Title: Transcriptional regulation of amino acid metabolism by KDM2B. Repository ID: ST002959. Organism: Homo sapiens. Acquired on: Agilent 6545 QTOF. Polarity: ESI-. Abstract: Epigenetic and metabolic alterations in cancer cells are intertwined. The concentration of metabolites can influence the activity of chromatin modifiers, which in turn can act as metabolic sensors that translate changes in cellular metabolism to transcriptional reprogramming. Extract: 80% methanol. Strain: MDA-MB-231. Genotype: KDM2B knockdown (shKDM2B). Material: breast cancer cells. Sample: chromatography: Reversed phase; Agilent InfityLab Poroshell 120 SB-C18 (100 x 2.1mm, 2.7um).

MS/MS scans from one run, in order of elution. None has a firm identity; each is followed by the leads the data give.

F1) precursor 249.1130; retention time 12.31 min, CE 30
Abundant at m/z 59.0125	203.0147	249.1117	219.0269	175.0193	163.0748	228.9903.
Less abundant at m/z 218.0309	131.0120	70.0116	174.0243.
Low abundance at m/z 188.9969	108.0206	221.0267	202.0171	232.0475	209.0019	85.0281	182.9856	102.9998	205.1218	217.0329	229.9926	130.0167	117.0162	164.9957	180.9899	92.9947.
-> Ion C14H17O4-, likely [M-H]- of C14H18O4; structure open.

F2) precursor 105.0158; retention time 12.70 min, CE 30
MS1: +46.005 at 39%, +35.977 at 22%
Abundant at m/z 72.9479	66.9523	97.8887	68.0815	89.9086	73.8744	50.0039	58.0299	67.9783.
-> Reads as inorganic or metal-containing ion. Confidence 0.65.

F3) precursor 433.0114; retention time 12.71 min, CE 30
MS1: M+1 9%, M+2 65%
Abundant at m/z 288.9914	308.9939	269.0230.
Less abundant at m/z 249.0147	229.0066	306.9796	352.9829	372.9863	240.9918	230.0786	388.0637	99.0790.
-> Reads as metal adduct ion. Confidence 0.54.

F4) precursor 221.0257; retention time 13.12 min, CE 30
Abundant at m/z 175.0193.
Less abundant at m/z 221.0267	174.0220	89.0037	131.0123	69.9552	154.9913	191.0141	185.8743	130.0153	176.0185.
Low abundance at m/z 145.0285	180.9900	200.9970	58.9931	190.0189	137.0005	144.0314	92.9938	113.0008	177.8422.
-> Precursor loses CH2O to 191.0141, CH2O2 to 175.0193.

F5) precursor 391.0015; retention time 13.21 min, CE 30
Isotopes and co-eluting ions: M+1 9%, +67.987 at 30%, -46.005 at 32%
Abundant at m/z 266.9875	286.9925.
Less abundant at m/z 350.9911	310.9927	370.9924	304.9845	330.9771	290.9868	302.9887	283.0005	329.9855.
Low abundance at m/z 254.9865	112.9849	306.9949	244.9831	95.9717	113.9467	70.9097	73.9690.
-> Precursor loses HF to 370.9924, C2H4O2 to 330.9771.

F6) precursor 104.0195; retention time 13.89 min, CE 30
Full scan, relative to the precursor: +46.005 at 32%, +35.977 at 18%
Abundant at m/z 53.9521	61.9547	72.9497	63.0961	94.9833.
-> Reads as inorganic or metal-containing ion. Confidence 0.65.

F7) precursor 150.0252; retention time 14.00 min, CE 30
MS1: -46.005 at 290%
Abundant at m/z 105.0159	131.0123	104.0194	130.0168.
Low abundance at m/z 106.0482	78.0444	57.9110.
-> Precursor loses HF to 130.0168, CH2O2 to 104.0194.

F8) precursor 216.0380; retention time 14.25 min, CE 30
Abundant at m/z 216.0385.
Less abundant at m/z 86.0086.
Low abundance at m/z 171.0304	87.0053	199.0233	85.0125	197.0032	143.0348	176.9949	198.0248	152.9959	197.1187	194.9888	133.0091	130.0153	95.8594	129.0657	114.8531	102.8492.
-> Precursor loses H2O to 198.0248.

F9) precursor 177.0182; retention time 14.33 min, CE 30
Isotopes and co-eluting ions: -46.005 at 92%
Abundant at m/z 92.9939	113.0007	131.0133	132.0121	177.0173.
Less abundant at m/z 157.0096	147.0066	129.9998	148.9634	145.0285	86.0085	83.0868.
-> Precursor loses HF to 157.0096, CH2O to 147.0066, CH2O2 + H2O to 113.0007.

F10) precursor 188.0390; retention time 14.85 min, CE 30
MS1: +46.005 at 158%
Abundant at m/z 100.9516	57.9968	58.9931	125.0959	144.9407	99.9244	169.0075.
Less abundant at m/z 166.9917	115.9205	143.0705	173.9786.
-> No annotation.

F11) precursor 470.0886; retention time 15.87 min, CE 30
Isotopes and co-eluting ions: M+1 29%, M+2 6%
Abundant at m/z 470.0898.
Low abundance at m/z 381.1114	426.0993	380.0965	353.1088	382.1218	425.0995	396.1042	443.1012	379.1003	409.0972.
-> No confident match or formula.

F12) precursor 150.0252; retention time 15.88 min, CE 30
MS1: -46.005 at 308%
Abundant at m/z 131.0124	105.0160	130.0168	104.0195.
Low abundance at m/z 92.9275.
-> Precursor loses HF to 130.0168, CH2O2 to 104.0195.

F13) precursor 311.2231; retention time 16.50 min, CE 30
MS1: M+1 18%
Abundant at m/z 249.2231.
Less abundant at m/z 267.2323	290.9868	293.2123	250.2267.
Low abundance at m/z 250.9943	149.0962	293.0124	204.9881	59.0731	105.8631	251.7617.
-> Precursor loses CO2 to 267.2323.

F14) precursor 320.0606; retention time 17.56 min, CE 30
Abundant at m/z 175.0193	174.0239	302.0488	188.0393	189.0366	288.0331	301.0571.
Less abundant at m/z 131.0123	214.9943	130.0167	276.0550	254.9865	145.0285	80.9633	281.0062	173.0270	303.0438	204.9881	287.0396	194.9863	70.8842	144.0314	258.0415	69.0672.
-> Precursor loses H2O to 302.0488, CH4O to 288.0331. Candidate ion formulas, none certain: C15H12ClFN3O2-, score 0.16.

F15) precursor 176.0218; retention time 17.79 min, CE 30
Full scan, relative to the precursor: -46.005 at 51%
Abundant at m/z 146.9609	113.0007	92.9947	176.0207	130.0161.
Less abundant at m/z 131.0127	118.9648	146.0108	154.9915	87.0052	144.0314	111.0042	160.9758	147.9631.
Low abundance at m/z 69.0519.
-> Precursor loses CH2O to 146.0108, CH2O2 to 130.0161.

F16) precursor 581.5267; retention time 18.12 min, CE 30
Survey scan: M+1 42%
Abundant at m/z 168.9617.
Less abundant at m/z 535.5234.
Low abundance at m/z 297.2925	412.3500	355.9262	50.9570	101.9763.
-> Reads as inorganic or metal-containing ion. Confidence 0.80.

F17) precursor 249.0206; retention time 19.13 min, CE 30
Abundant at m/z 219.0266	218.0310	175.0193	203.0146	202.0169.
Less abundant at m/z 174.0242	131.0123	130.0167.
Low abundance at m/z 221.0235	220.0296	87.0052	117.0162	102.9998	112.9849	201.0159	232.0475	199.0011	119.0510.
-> Precursor loses CH2O2 to 203.0146, C2H2O3 to 175.0193.

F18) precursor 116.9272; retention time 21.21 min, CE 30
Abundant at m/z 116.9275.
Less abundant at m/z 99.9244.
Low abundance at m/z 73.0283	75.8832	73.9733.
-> Reads as inorganic or metal-containing ion. Confidence 0.65.

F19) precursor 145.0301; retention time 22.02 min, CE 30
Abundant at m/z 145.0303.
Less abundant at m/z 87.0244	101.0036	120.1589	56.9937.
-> Best ion formula, uncertain: C2H5N6S-.
